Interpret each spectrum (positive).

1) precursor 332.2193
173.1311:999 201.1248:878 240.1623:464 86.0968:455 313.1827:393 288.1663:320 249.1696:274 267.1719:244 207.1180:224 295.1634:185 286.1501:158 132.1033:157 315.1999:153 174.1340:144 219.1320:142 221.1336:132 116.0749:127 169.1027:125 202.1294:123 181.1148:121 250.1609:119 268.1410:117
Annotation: Ion formula probably C15H30N3O5+. Confidence 0.63. tR 2.9 min.
Ranked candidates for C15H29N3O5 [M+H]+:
  Ser-Leu-Leu, CC(C)CC(NC(=O)C(CC(C)C)NC(=O)C(N)CO)C(=O)O, p=20%
  Ser-Ile-Ile, CCC(C)C(NC(=O)C(NC(=O)C(N)CO)C(C)CC)C(=O)O, p=11%
  Thr-Val-Leu, CC(C)CC(NC(=O)C(NC(=O)C(N)C(C)O)C(C)C)C(=O)O, p=7%
  Ser-Ile-Leu, CCC(C)C(NC(=O)C(N)CO)C(=O)NC(CC(C)C)C(=O)O, p=6%
  Ser-Leu-Ile, CCC(C)C(NC(=O)C(CC(C)C)NC(=O)C(N)CO)C(=O)O, p=5%
  not listed, p=51%
Peak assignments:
  86.0968: C5H12N+
  132.1033: C6H14NO2+
  169.1027: C13H13+ (loss of C2H17N3O5)
  173.1311: C8H17N2O2+ (loss of C7H13NO3)
  201.1248: C9H17N2O3+ (loss of C6H13NO2)
  240.1623: C13H22NO3+ (loss of C2H8N2O2)
  267.1719: C14H23N2O3+ (loss of CH7NO2)

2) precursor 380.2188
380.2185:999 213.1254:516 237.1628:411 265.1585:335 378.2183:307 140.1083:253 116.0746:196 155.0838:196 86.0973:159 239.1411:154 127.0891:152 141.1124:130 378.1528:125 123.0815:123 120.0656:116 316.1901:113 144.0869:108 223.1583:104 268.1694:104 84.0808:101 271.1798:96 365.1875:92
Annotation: Likely formula C19H29N3O5 ([M+H]+, ion C19H30N3O5+). This scan alone may not settle the call. Confidence 0.85. tR 2.9 min.
Peak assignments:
  84.0808: C5H10N+
  86.0973: C5H12N+
  120.0656: C4H10NO3+
  123.0815: C8H11O+
  140.1083: C8H14NO+
  155.0838: C7H11N2O2+
  213.1254: C10H17N2O3+ (loss of C9H13NO2)
  239.1411: C12H19N2O3+ (loss of C7H11NO2)
  380.2185: precursor

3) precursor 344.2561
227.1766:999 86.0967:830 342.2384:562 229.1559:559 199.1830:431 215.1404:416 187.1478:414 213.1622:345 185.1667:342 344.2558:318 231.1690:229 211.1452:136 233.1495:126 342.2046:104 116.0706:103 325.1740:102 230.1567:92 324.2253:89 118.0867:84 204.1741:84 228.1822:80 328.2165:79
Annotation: [M+H]+ of C17H33N3O4; a weak lead is Leu-Ile-Val, CCC(C)C(NC(=O)C(N)CC(C)C)C(=O)NC(C(=O)O)C(C)C or something close to it. Confidence 0.51. tR 2.9 min.
Peak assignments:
  86.0967: C5H12N+
  116.0706: C5H10NO2+
  118.0867: C5H12NO2+
  185.1667: C10H21N2O+ (loss of C7H13NO3)
  187.1478: C14H19+ (loss of C3H15N3O4)
  199.1830: C11H23N2O+ (loss of C6H11NO3)
  204.1741: C14H22N+ (loss of C3H12N2O4)
  211.1452: C11H19N2O2+ (loss of C6H15NO2)
  213.1622: C11H21N2O2+ (loss of C6H13NO2)
  215.1404: C10H19N2O3+ (loss of C7H15NO)
  227.1766: C12H23N2O2+ (loss of C5H11NO2)
  229.1559: C11H21N2O3+ (loss of C6H13NO)
  233.1495: C10H21N2O4+ (loss of C7H13N)
  344.2558: precursor

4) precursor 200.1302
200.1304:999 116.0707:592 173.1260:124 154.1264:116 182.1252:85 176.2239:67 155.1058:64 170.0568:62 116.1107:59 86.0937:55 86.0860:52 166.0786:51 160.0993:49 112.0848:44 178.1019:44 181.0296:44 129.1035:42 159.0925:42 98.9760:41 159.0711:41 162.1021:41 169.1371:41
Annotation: Ion formula probably C10H18NO3+. Confidence 0.58. tR 2.9 min.
Peak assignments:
  116.0707: C5H10NO2+ (loss of C5H8O)
  160.0993: C7H14NO3+ (loss of C3H4)
  200.1304: precursor

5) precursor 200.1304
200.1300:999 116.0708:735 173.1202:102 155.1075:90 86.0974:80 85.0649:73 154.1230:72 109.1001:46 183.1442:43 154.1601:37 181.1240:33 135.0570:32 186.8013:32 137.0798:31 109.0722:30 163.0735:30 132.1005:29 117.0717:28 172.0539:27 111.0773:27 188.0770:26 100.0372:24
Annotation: Likely formula C10H17NO3 ([M+H]+, ion C10H18NO3+). Likely class: Carboxylic acids and derivatives. Confidence 0.82. tR 2.9 min.
Peak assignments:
  85.0649: C5H9O+ (loss of C5H9NO2)
  86.0974: C5H12N+ (loss of C5H6O3)
  116.0708: C5H10NO2+ (loss of C5H8O)
  154.1230: C9H16NO+ (loss of CH2O2)
  155.1075: C9H15O2+ (loss of CH3NO)
  200.1300: precursor

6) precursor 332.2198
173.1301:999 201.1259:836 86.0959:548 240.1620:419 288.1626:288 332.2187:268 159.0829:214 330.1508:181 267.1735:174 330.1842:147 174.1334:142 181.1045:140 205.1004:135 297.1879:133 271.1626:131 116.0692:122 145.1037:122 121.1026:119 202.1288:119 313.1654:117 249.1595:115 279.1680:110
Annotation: Ion formula probably C15H30N3O5+. This scan alone may not settle the call. Confidence 0.79. tR 2.9 min.
Ranked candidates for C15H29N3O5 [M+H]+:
  Ser-Leu-Leu, CC(C)CC(NC(=O)C(CC(C)C)NC(=O)C(N)CO)C(=O)O, p=11%
  Ser-Ile-Ile, CCC(C)C(NC(=O)C(NC(=O)C(N)CO)C(C)CC)C(=O)O, p=9%
  Thr-Val-Ile, CCC(C)C(NC(=O)C(NC(=O)C(N)C(C)O)C(C)C)C(=O)O, p=6%
  Ser-Ile-Leu, CCC(C)C(NC(=O)C(N)CO)C(=O)NC(CC(C)C)C(=O)O, p=5%
  Ser-Leu-Ile, CCC(C)C(NC(=O)C(CC(C)C)NC(=O)C(N)CO)C(=O)O, p=3%
  not listed, p=66%
Peak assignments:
  86.0959: C5H12N+
  121.1026: C9H13+
  159.0829: C11H11O+ (loss of C4H19N3O4)
  173.1301: C8H17N2O2+ (loss of C7H13NO3)
  201.1259: C9H17N2O3+ (loss of C6H13NO2)
  240.1620: C13H22NO3+ (loss of C2H8N2O2)
  249.1595: C14H21N2O2+ (loss of CH9NO3)
  267.1735: C14H23N2O3+ (loss of CH7NO2)
  332.2187: precursor

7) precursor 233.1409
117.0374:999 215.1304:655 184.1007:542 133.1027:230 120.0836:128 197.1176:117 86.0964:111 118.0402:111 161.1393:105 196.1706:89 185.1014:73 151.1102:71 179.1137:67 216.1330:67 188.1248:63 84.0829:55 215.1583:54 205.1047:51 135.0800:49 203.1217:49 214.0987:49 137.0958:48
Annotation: Mass differences fit H2O to 215.1304. Small ions: 161.1393 C6H17N4O+, 86.0964 C5H12N+. No formula scored well. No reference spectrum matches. tR 2.9 min.

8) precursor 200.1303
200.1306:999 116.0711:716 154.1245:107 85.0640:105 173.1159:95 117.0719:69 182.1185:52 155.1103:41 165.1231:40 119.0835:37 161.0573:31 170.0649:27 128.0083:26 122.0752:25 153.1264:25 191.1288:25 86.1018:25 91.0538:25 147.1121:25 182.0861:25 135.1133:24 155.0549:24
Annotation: Likely formula C10H17NO3 ([M+H]+, ion C10H18NO3+). This scan alone may not settle the call. Confidence 0.79. tR 2.9 min.
Peak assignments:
  85.0640: C5H9O+ (loss of C5H9NO2)
  116.0711: C5H10NO2+ (loss of C5H8O)
  154.1245: C9H16NO+ (loss of CH2O2)
  182.1185: C10H16NO2+ (loss of H2O)
  200.1306: precursor

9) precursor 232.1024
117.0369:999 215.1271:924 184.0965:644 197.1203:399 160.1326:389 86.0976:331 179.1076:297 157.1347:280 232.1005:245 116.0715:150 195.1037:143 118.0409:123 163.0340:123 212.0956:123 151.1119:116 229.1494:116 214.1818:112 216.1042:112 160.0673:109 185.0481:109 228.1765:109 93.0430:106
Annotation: Ion formula probably C10H18NO3S+. This scan alone may not settle the call. tR 2.9 min.

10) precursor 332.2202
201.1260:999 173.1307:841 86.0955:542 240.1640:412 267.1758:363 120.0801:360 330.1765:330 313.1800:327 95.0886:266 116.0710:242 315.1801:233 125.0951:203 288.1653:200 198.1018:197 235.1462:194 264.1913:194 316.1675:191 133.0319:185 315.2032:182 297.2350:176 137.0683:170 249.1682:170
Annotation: Small ions: 116.0710 C5H10NO2+, 86.0955 C5H12N+. Commonly read as 86.0955 (leucine or isoleucine immonium), though other structures fit. Formula candidates: C15H30N3O5+ (54% of fragment height). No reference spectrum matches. tR 2.9 min.

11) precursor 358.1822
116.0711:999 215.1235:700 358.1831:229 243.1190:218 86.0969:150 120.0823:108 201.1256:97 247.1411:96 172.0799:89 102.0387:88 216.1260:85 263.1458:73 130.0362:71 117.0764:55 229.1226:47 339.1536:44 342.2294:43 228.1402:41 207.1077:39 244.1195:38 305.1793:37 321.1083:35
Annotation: Likely formula C16H27N3O4S ([M+H]+, ion C16H28N3O4S+). Likely class: Carboxylic acids and derivatives. Confidence 0.83. tR 3.0 min.
Peak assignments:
  86.0969: C5H12N+
  102.0387: C4H8NS+
  116.0711: C5H10NO2+
  120.0823: C8H10N+
  172.0799: C8H14NOS+ (loss of C8H14N2O3)
  201.1256: C9H17N2O3+ (loss of C7H11NOS)
  215.1235: C10H19N2OS+ (loss of C6H9NO3)
  228.1402: C15H18NO+ (loss of CH10N2O3S)
  229.1226: C15H17O2+ (loss of CH11N3O2S)
  243.1190: C11H19N2O2S+ (loss of C5H9NO2)
  263.1458: C11H23N2O3S+ (loss of C5H5NO)
  358.1831: precursor

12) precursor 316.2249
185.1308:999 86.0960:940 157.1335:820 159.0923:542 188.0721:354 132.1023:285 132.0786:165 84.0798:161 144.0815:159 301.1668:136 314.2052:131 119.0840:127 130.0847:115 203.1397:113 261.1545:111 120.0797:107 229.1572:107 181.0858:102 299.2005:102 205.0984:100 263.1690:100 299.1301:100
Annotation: Likely formula C15H29N3O4 ([M+H]+, ion C15H30N3O4+). Confidence 0.86. tR 3.0 min.
Peak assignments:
  84.0798: C5H10N+
  86.0960: C5H12N+
  132.1023: C6H14NO2+ (loss of C9H16N2O2)
  144.0815: C10H10N+ (loss of C5H20N2O4)
  157.1335: C8H17N2O+ (loss of C7H13NO3)
  159.0923: C10H11N2+ (loss of C5H19NO4)
  185.1308: C9H17N2O2+ (loss of C6H13NO2)
  203.1397: C9H19N2O3+ (loss of C6H11NO)
  229.1572: C11H21N2O3+ (loss of C4H9NO)
  299.2005: C15H27N2O4+ (loss of NH3)

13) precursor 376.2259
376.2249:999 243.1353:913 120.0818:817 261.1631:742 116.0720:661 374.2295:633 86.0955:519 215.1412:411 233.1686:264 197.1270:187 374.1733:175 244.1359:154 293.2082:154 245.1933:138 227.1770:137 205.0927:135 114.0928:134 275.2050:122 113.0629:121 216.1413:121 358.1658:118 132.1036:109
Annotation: Ion formula probably C20H30N3O4+. This scan alone may not settle the call. Confidence 0.84. tR 3.0 min.
Ranked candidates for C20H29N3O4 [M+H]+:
  Ile-Phe-Pro, CCC(C)C(N)C(=O)NC(Cc1ccccc1)C(=O)N1CCCC1C(=O)O, p=15%
  Phe-Pro-Ile, CCC(C)C(NC(=O)C1CCCN1C(=O)C(N)Cc1ccccc1)C(=O)O, p=6%
  Leu-Phe-Pro, CC(C)CC(N)C(=O)NC(Cc1ccccc1)C(=O)N1CCCC1C(=O)O, p=4%
  Leu-Pro-Phe, CC(C)CC(N)C(=O)N1CCCC1C(=O)NC(Cc1ccccc1)C(=O)O, p=3%
  Ile-Pro-Phe, CCC(C)C(N)C(=O)N1CCCC1C(=O)NC(Cc1ccccc1)C(=O)O, p=3%
  not listed, p=69%
Peak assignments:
  86.0955: C5H12N+
  114.0928: C6H12NO+
  116.0720: C5H10NO2+
  120.0818: C8H10N+
  132.1036: C6H14NO2+
  215.1412: C10H19N2O3+ (loss of C10H11NO)
  216.1413: C14H18NO+ (loss of C6H12N2O3)
  227.1770: C12H23N2O2+ (loss of C8H7NO2)
  243.1353: C11H19N2O4+ (loss of C9H11N)
  245.1933: C17H25O+ (loss of C3H5N3O3)
  261.1631: C15H21N2O2+ (loss of C5H9NO2)
  376.2249: precursor

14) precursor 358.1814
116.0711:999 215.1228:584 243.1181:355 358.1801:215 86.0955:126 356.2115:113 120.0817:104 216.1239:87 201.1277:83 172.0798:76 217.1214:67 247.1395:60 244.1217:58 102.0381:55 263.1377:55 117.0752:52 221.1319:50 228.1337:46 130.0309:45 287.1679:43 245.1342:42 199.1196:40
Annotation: Likely formula C16H27N3O4S ([M+H]+, ion C16H28N3O4S+). Likely class: Carboxylic acids and derivatives. Confidence 0.83. tR 3.0 min.
Peak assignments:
  86.0955: C5H12N+
  102.0381: C4H8NS+
  116.0711: C5H10NO2+
  120.0817: C8H10N+
  172.0798: C8H14NOS+ (loss of C8H14N2O3)
  201.1277: C14H17O+ (loss of C2H11N3O3S)
  215.1228: C10H19N2OS+ (loss of C6H9NO3)
  221.1319: C9H21N2O2S+ (loss of C7H7NO2)
  228.1337: C10H18N3O3+ (loss of C6H10OS)
  243.1181: C11H19N2O2S+ (loss of C5H9NO2)
  245.1342: C11H21N2O2S+ (loss of C5H7NO2)
  247.1395: C12H23O3S+ (loss of C4H5N3O)
  287.1679: C15H27O3S+ (loss of CHN3O)
  358.1801: precursor

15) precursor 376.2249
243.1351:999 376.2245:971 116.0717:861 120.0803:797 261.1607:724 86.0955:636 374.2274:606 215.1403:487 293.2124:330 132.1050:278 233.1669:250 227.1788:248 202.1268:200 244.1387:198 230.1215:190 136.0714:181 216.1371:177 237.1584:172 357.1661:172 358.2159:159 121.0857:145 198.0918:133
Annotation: Likely formula C20H29N3O4 ([M+H]+, ion C20H30N3O4+). Confidence 0.74. tR 3.0 min.
Ranked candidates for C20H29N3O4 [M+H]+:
  Leu-Phe-Pro, CC(C)CC(N)C(=O)NC(Cc1ccccc1)C(=O)N1CCCC1C(=O)O, p=20%
  Ile-Phe-Pro, CCC(C)C(N)C(=O)NC(Cc1ccccc1)C(=O)N1CCCC1C(=O)O, p=9%
  Phe-Ile-Pro, CCC(C)C(NC(=O)C(N)Cc1ccccc1)C(=O)N1CCCC1C(=O)O, p=7%
  Phe-Leu-Pro, CC(C)CC(NC(=O)C(N)Cc1ccccc1)C(=O)N1CCCC1C(=O)O, p=6%
  not listed, p=58%
Peak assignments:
  86.0955: C5H12N+
  116.0717: C5H10NO2+
  120.0803: C8H10N+
  136.0714: C3H10N3O3+
  198.0918: C13H12NO+ (loss of C7H18N2O3)
  215.1403: C10H19N2O3+ (loss of C10H11NO)
  233.1669: C14H21N2O+ (loss of C6H9NO3)
  243.1351: C11H19N2O4+ (loss of C9H11N)
  261.1607: C15H21N2O2+ (loss of C5H9NO2)
  293.2124: C18H29O3+ (loss of C2HN3O)
  358.2159: C20H28N3O3+ (loss of H2O)
  376.2245: precursor

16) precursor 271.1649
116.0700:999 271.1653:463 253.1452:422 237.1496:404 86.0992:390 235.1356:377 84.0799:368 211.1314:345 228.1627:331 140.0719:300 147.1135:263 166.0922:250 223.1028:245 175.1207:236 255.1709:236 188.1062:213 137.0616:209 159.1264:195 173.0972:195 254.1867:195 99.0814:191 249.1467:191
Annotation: Small ions: 116.0700 C5H10NO2+, 84.0799 C5H10N+. Commonly read as 84.0799 (lysine or pipecolate immonium), though other structures fit. No formula scored well. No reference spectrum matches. tR 3.0 min.

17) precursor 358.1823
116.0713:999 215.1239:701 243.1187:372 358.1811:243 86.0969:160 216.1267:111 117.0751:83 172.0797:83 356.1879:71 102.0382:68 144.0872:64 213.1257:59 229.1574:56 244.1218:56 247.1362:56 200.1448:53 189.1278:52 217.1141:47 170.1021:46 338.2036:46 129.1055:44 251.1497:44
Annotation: Likely formula C16H27N3O4S ([M+H]+, ion C16H28N3O4S+). Likely class: Carboxylic acids and derivatives. Confidence 0.83. tR 3.0 min.
Peak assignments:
  86.0969: C5H12N+
  102.0382: C4H8NS+
  116.0713: C5H10NO2+
  170.1021: C9H16NS+ (loss of C7H12N2O4)
  172.0797: C8H14NOS+ (loss of C8H14N2O3)
  189.1278: C13H17O+ (loss of C3H11N3O3S)
  200.1448: C14H18N+ (loss of C2H10N2O4S)
  213.1257: C10H17N2O3+ (loss of C6H11NOS)
  215.1239: C10H19N2OS+ (loss of C6H9NO3)
  229.1574: C11H21N2O3+ (loss of C5H7NOS)
  243.1187: C11H19N2O2S+ (loss of C5H9NO2)
  251.1497: C15H23OS+ (loss of CH5N3O3)
  358.1811: precursor

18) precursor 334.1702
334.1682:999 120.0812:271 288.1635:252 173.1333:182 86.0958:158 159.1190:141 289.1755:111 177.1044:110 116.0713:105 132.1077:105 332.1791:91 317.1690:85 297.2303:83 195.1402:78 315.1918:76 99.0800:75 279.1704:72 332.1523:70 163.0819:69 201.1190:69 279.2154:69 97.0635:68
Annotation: Likely formula C15H27NO5S ([M+H]+, ion C15H28NO5S+). Likely class: Carboxylic acids and derivatives. This scan alone may not settle the call. Confidence 0.84. tR 3.0 min.
Ranked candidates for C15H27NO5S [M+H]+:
  CSCCC(NC(=O)CCCCCCCCC(=O)O)C(=O)O (in silico), p=13%
  not listed, p=87%
Peak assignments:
  86.0958: C5H12N+
  99.0800: C6H11O+
  116.0713: C5H10NO2+
  120.0812: C8H10N+
  159.1190: C12H15+ (loss of C3H13NO5S)
  173.1333: C13H17+ (loss of C2H11NO5S)
  195.1402: C12H19O2+ (loss of C3H9NO3S)
  288.1635: C14H26NO3S+ (loss of CH2O2)
  334.1682: precursor

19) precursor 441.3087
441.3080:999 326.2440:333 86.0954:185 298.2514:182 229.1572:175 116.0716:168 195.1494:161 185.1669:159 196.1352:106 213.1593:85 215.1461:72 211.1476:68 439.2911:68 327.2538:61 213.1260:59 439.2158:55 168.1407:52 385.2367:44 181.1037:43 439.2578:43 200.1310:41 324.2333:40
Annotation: Likely formula C22H40N4O5 ([M+H]+, ion C22H41N4O5+). Confidence 0.90. tR 3.0 min.
Peak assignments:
  86.0954: C5H12N+
  116.0716: C5H10NO2+
  168.1407: C10H18NO+
  181.1037: C14H13+
  185.1669: C10H21N2O+
  195.1494: C11H19N2O+
  196.1352: C11H18NO2+
  200.1310: C10H18NO3+
  211.1476: C16H19+
  213.1260: C10H17N2O3+
  213.1593: C11H21N2O2+
  215.1461: C15H19O+
  229.1572: C11H21N2O3+
  298.2514: C16H32N3O2+ (loss of C6H9NO3)
  326.2440: C17H32N3O3+ (loss of C5H9NO2)
  441.3080: precursor

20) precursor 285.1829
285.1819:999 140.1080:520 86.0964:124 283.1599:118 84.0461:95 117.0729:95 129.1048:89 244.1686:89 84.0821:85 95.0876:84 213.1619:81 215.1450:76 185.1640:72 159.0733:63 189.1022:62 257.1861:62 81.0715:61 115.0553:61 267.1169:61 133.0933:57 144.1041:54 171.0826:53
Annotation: Likely formula C14H24N2O4 ([M+H]+, ion C14H25N2O4+). Confidence 0.73. tR 3.0 min.
Peak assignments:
  81.0715: C6H9+
  84.0461: C4H6NO+
  84.0821: C5H10N+
  86.0964: C5H12N+ (loss of C9H13NO4)
  95.0876: C7H11+ (loss of C7H14N2O4)
  115.0553: C9H7+ (loss of C5H18N2O4)
  140.1080: C8H14NO+ (loss of C6H11NO3)
  144.1041: C7H14NO2+ (loss of C7H11NO2)
  171.0826: C12H11O+ (loss of C2H14N2O3)
  185.1640: C10H21N2O+ (loss of C4H4O3)
  189.1022: C11H13N2O+ (loss of C3H12O3)
  213.1619: C11H21N2O2+ (loss of C3H4O2)
  257.1861: C13H25N2O3+ (loss of CO)
  285.1819: precursor

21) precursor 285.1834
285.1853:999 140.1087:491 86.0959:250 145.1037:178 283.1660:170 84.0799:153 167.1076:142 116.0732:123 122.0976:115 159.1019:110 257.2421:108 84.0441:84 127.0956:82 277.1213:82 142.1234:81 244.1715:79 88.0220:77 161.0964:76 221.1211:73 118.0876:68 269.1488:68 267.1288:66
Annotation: Ion formula probably C14H25N2O4+. This scan alone may not settle the call. Confidence 0.71. tR 3.0 min.
Peak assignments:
  84.0441: C4H6NO+
  84.0799: C5H10N+
  86.0959: C5H12N+ (loss of C9H13NO4)
  118.0876: C5H12NO2+ (loss of C9H13NO2)
  122.0976: C8H12N+ (loss of C6H13NO4)
  140.1087: C8H14NO+ (loss of C6H11NO3)
  142.1234: C8H16NO+ (loss of C6H9NO3)
  159.1019: C8H15O3+ (loss of C6H10N2O)
  161.0964: C11H13O+ (loss of C3H12N2O3)
  167.1076: C10H15O2+ (loss of C4H10N2O2)
  269.1488: C13H21N2O4+ (loss of CH4)
  285.1853: precursor

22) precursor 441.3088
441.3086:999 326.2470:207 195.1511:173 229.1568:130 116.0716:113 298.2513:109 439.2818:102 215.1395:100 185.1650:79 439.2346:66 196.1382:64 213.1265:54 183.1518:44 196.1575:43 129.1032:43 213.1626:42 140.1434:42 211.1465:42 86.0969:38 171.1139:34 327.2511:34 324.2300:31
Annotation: Likely formula C22H40N4O5 ([M+H]+, ion C22H41N4O5+). Confidence 0.89. tR 3.0 min.
Peak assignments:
  86.0969: C5H12N+
  116.0716: C5H10NO2+
  129.1032: C6H13N2O+
  140.1434: C9H18N+
  171.1139: C8H15N2O2+
  183.1518: C10H19N2O+
  185.1650: C10H21N2O+
  195.1511: C11H19N2O+
  211.1465: C11H19N2O2+
  213.1626: C11H21N2O2+
  215.1395: C10H19N2O3+
  229.1568: C11H21N2O3+
  298.2513: C16H32N3O2+ (loss of C6H9NO3)
  324.2300: C17H30N3O3+ (loss of C5H11NO2)
  326.2470: C17H32N3O3+ (loss of C5H9NO2)
  441.3086: precursor

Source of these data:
Organism or sample type: Mus musculus
Mass spectrometer: maXis
Run details: material: feces; method: reverse phase C18, ESI positive, maXis Impact HD; time: 6 months; genotype: Cd8a knockout; antibiotics: none; extract: ethanol-water (9:1); treatment: high-fat diet; health: obese, CD8KO; strain: C57Bl/6
Dataset: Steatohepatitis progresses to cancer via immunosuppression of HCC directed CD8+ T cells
